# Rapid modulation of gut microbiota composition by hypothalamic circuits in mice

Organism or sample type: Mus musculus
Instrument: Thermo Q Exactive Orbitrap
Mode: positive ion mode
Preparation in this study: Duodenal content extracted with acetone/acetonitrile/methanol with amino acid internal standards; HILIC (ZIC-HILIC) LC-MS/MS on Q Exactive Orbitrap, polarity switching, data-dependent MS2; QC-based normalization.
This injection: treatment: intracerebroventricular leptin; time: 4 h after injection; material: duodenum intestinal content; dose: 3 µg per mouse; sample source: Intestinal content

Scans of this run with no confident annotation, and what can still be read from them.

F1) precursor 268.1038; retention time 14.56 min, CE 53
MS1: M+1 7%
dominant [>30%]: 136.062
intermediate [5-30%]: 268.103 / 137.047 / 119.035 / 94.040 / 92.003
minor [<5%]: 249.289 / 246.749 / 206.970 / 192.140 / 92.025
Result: [M+H]+ of C10H13N5O4, probably Adenosine, Nc1ncnc2c1ncn2C1OC(CO)C(O)C1O. Class: Purine nucleosides. (p = 0.84).
Annotated peaks: 94.040 C4H4N3+ (C6H10N2O4 lost); 119.035 C5H3N4+ (C5H11NO4 lost); 136.062 C5H6N5+ protonated adenine; 137.047 C5H5N4O+ (C5H9NO3 lost); 268.103 precursor
Candidates for C10H13N5O4 [M+H]+, with the chance of each: 0.84 Adenosine, Nc1ncnc2c1ncn2C1OC(CO)C(O)C1O; 0.16 something else

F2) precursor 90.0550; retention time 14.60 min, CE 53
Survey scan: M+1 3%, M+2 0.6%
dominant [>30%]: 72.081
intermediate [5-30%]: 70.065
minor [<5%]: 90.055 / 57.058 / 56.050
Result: Ion formula C3H8NO2+; adduct and structure open. Some main peaks are unassigned, so the spectrum may be mixed.

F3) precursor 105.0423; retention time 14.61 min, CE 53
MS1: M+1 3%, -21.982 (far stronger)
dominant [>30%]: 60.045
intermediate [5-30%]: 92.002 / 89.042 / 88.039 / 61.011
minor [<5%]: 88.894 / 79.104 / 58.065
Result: Ion formula probably C4H6N2Na+. Another ion of the same compound would help confirm this. Some main peaks are unassigned, so the spectrum may be mixed.

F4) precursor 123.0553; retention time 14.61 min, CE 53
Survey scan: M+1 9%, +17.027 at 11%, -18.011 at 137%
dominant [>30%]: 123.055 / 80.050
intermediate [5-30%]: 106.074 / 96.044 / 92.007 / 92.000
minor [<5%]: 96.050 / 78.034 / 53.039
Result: Tentatively Nicotinamide, NC(=O)c1cccnc1 or a related isomer (C6H6N2O, [M+H]+). Class: Pyridines and derivatives. (p = 0.64).
Annotated peaks: 53.039 C4H5+ (C2H2N2O lost); 78.034 C5H4N+ (CH3NO lost); 80.050 C5H6N+ (HNCO lost); 96.044 C5H6NO+ (HCN lost); 123.055 precursor
Candidates for C6H6N2O [M+H]+, with the chance of each: 0.41 Nicotinamide, NC(=O)c1cccnc1; 0.12 Isonicotinamide, NC(=O)c1ccncc1; 0.47 something else

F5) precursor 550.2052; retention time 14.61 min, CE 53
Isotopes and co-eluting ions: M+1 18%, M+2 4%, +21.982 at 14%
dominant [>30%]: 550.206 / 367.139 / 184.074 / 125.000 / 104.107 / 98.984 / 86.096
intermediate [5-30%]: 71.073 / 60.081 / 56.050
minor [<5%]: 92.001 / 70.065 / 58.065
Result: Low-mass fragments fit 104.107 C5H14NO+, 86.096 C5H12N+, 60.081 C3H10N+, 56.050 C3H6N+. Commonly read as 104.107 (choline), though other structures fit.

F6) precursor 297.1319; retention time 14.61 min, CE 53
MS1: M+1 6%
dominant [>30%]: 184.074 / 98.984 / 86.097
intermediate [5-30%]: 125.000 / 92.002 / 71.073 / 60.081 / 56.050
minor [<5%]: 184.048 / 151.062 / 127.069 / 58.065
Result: Low-mass fragments fit 86.097 C5H12N+, 60.081 C3H10N+, 56.050 C3H6N+.

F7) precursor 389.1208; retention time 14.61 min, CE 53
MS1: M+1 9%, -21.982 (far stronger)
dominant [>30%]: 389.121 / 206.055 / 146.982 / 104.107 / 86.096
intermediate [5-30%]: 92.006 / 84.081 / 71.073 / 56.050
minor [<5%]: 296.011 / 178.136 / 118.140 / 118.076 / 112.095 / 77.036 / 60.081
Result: Ion formula probably C10H28N2NaO8P2+. (p = 0.85).
Annotated peaks: 56.050 C3H6N+; 60.081 C3H10N+; 84.081 C5H10N+; 86.096 C5H12N+; 104.107 C5H14NO+; 206.055 C5H14NNaO4P+ (C5H14NO4P lost); 389.121 precursor

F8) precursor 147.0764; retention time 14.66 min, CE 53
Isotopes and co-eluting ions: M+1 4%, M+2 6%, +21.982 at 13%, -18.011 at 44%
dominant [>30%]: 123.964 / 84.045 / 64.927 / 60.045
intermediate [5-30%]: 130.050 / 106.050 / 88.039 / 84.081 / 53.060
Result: Ion formula C5H11N2O3+; adduct and structure open. Class: Carboxylic acids and derivatives. (p = 1.00).
Annotated peaks: 60.045 C2H6NO+ (C3H5NO2 lost); 84.045 C4H6NO+ (CH5NO2 lost); 88.039 C3H6NO2+ (C2H5NO lost); 106.050 C3H8NO3+ (C2H3N lost); 130.050 C5H8NO3+ (NH3 lost)
